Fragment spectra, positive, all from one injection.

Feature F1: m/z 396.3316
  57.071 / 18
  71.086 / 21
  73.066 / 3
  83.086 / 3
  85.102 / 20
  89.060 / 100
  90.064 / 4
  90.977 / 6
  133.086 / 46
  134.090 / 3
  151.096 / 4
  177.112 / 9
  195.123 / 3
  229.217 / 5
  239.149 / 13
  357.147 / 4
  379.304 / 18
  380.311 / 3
Tentatively 2-[2-[2-[2-(2-decoxyethoxy)ethoxy]ethoxy]ethoxy]ethanol, CCCCCCCCCCOCCOCCOCCOCCOCCO or a related isomer (C20H42O6, [M+NH4]+). RT = 5.3 min.
Peak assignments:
- 57.071: C4H9+
- 71.086: C5H11+
- 85.102: C6H13+
- 89.060: C4H9O2+
- 133.086: C6H13O3+
- 177.112: C8H17O4+
- 239.149: C10H23O6+
- 379.304: C20H43O6+ (NH3 lost)
Candidates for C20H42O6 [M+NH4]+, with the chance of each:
- 2-[2-[2-[2-(2-decoxyethoxy)ethoxy]ethoxy]ethoxy]ethanol, CCCCCCCCCCOCCOCCOCCOCCOCCO, p=52%
- CCCCC(C)CCCCOCCOCCOCCOCCOCCO, p=6%
- CCCCCCC(C)CCOCCOCCOCCOCCOCCO, p=5%
- CC(C)CCCCCCCOCCOCCOCCOCCOCCO, p=4%
- CCCCCC(C)CCCOCCOCCOCCOCCOCCO, p=4%
- something else, p=29%

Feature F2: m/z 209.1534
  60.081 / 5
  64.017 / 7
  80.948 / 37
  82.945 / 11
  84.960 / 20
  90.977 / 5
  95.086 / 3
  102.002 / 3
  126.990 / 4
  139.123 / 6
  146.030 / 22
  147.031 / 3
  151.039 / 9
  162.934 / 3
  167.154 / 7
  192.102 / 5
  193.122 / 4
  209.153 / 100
Composition C13H21O2+; not identified further. A better scan would help confirm this. RT = 5.3 min

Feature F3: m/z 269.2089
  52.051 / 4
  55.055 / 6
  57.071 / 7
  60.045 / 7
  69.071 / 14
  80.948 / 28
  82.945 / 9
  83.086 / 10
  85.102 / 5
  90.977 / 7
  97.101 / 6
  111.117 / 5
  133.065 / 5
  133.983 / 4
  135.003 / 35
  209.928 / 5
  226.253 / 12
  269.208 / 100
Composition C14H30NaO3+; not identified further. This ion alone may not settle the call. RT = 5.4 min

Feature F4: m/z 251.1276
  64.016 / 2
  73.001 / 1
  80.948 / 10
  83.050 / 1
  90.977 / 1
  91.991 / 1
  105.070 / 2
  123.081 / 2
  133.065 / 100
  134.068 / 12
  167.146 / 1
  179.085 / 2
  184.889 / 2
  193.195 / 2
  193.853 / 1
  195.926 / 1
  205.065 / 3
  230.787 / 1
Ion C14H19O4+, likely [M+H]+ of C14H18O4; structure open. RT = 5.4 min.
Peak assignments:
- 133.065: C9H9O+
Candidates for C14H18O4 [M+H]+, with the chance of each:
- Cinoxate, CCOCCOC(=O)C=Cc1ccc(OC)cc1, p=48%
- something else, p=52%

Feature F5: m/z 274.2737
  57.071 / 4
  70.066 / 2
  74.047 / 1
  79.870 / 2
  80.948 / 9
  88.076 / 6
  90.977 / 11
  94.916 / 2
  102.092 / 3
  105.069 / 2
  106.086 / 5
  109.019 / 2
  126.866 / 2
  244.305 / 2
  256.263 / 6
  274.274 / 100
Composition C16H36NO2+; not identified further. RT = 5.4 min

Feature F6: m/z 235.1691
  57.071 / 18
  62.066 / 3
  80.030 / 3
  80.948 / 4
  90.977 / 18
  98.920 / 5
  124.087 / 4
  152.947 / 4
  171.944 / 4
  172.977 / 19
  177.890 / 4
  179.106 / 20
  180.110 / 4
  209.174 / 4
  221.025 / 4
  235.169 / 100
[M+H]+ of C15H22O2, probably 3,5-Ditert-butyl-4-hydroxybenzaldehyde, CC(C)(C)c1cc(C=O)cc(C(C)(C)C)c1O. RT = 5.4 min

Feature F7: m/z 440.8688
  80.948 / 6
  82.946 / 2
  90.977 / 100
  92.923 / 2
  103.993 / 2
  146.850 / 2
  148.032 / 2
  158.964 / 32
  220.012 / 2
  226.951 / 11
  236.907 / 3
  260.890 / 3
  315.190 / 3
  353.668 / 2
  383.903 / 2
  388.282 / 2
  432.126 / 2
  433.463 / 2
Likely inorganic or metal-containing ion. RT = 5.4 min

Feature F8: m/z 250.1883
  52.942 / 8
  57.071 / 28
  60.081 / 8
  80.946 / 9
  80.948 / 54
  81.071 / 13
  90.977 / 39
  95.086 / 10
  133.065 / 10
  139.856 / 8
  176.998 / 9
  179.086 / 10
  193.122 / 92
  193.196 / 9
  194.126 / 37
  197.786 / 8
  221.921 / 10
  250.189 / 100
Best ion formula, uncertain: C16H25O2+. What was isolated is the M+1 isotope of that ion. RT = 5.4 min

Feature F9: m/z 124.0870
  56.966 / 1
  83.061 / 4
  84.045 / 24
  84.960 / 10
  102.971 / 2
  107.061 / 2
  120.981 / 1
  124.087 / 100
Best ion formula, uncertain: C6H10N3+. RT = 5.4 min

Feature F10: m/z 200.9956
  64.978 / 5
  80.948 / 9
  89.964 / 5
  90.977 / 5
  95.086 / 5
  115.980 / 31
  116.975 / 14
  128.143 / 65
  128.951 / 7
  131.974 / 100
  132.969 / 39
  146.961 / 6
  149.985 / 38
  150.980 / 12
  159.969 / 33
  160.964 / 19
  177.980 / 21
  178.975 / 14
Likely inorganic or metal-containing ion. RT = 5.4 min

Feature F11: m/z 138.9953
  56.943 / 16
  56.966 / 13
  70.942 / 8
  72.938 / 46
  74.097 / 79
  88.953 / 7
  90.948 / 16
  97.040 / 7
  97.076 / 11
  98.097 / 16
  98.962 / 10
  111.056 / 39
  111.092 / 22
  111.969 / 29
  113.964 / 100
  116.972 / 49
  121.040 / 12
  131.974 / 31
Likely inorganic or metal-containing ion. RT = 5.5 min

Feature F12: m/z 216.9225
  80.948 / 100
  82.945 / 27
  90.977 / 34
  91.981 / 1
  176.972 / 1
Likely salt cluster ion: C2O2ClF3Na3+. RT = 5.5 min

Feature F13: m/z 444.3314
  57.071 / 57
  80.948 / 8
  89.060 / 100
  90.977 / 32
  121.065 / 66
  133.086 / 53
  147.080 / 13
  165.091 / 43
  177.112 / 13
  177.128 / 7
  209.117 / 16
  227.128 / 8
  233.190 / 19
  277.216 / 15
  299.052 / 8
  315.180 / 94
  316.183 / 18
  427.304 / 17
[M+NH4]+ of C24H42O6, probably CC(C)(C)CC(C)(C)c1ccc(OCCOCCOCCOCCOCCO)cc1. Class: Benzene and substituted derivatives. RT = 5.5 min.
Peak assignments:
- 57.071: C4H9+
- 121.065: C8H9O+
- 147.080: C10H11O+
- 165.091: C10H13O2+
- 177.128: C12H17O+
- 209.117: C12H17O3+
- 227.128: C12H19O4+
- 233.190: C16H25O+
- 315.180: C16H27O6+
- 427.304: C24H43O6+ (NH3 lost)
Candidates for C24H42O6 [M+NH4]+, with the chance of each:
- CC(C)(C)CC(C)(C)c1ccc(OCCOCCOCCOCCOCCO)cc1, p=76%
- something else, p=24%

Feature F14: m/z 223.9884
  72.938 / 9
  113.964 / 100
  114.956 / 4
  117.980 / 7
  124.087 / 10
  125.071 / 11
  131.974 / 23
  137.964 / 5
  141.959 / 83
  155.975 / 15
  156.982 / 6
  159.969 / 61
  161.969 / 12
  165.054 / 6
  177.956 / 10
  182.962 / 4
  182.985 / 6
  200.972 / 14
Likely inorganic or metal-containing ion. RT = 5.5 min

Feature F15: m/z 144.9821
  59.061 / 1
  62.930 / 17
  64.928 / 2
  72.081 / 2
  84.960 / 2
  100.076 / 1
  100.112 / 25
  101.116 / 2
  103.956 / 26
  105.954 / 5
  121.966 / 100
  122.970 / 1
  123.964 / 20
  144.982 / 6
Likely inorganic or metal-containing ion. RT = 5.5 min

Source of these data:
Sample origin: Homo sapiens
MS platform: Q Exactive
Study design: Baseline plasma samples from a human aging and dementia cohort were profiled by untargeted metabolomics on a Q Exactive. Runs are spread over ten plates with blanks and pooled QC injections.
Material: blood plasma
Title: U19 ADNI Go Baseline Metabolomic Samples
Tags: plasma
MassIVE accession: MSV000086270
